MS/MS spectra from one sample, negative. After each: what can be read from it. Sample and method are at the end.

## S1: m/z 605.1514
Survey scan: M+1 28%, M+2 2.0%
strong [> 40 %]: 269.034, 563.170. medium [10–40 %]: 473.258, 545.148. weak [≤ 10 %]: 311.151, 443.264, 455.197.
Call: Tentative composition C28H29O15-. This scan alone may not settle the call. Some main peaks are unassigned, so the spectrum may be mixed. Retention 79.5 min. Energy setting: 35.

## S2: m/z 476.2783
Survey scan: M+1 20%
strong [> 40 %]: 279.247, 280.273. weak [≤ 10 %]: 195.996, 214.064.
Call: Tentative composition C23H43NO7P-. Confidence 0.57. Retention 79.5 min. Energy setting: 35.

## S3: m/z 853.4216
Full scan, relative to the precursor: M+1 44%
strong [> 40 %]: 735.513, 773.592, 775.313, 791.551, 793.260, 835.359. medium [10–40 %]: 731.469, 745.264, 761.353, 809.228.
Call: Tentative composition C43H65O17-. Some main peaks are unassigned, so the spectrum may be mixed. Retention 79.6 min. Energy setting: 35.

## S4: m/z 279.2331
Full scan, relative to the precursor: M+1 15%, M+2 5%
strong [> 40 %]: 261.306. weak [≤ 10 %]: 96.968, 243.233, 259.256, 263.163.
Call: Tentative composition C18H31O2-. Some main peaks are unassigned, so the spectrum may be mixed. Retention 79.6 min. Energy setting: 35.

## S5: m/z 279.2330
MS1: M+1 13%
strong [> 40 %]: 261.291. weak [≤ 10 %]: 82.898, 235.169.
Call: Tentative composition C18H31O2-. Some main peaks are unassigned, so the spectrum may be mixed. Retention 79.7 min. Energy setting: 35.

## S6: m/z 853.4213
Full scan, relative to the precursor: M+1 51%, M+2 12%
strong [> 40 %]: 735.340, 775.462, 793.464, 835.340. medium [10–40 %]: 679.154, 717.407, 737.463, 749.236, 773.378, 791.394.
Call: Tentative composition C43H65O17-. Some main peaks are unassigned, so the spectrum may be mixed. Retention 79.7 min. Energy setting: 35.

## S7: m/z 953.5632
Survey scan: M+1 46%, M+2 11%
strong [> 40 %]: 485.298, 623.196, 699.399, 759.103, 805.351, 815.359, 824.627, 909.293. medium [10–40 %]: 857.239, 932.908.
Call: Tentative composition C46H87N2O14P2-. Another ion of the same compound would help confirm this. Some main peaks are unassigned, so the spectrum may be mixed. Retention 79.7 min. Energy setting: 35.

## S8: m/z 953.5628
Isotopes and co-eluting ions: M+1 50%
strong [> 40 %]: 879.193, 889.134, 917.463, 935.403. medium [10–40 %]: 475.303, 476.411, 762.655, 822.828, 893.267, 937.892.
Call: Tentative composition C46H87N2O14P2-. Another ion of the same compound would help confirm this. Some main peaks are unassigned, so the spectrum may be mixed. Retention 79.8 min. Energy setting: 35.

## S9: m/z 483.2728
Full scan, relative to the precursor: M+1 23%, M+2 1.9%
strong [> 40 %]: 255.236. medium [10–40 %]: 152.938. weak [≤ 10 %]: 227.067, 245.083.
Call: Tentative composition C22H44O9P-. This scan alone may not settle the call. Some main peaks are unassigned, so the spectrum may be mixed. Retention 79.8 min. Energy setting: 35.

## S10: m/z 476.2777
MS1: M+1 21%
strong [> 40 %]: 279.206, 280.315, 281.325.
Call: Tentative composition C23H43NO7P-. This scan alone may not settle the call. Retention 79.8 min. Energy setting: 35.

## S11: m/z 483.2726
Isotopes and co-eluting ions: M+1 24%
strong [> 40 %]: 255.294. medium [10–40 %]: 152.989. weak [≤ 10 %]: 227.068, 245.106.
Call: Tentative composition C22H44O9P-. This scan alone may not settle the call. Some main peaks are unassigned, so the spectrum may be mixed. Retention 79.8 min. Energy setting: 35.

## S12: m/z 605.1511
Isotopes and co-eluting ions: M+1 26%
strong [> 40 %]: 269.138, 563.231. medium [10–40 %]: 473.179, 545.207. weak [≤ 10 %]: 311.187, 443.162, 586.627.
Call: Tentative composition C28H29O15-. This scan alone may not settle the call. Retention 79.8 min. Energy setting: 35.

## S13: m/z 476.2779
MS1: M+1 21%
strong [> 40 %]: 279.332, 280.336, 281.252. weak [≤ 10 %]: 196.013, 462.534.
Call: Tentative composition C23H43NO7P-. This scan alone may not settle the call. Some main peaks are unassigned, so the spectrum may be mixed. Retention 79.8 min. Energy setting: 35.

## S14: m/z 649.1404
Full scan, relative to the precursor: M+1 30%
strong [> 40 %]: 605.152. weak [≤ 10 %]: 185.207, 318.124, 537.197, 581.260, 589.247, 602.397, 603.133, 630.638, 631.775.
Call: Tentative composition C29H29O17-. Confidence 0.55. Retention 79.9 min. Energy setting: 35.

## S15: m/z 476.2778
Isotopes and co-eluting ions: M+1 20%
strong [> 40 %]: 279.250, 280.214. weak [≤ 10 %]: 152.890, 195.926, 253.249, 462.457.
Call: Tentative composition C23H43NO7P-. This scan alone may not settle the call. Retention 79.9 min. Energy setting: 35.

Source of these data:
Listed for the study as a whole: Petroselinum crispum, blank sample
Instrument: LTQ-FT (Thermo Fisher Scientific)
This injection: tissue: shoot; cultivar: Paramount; treatment: greenhouse grown
Project: LC-MS analysis of parsley
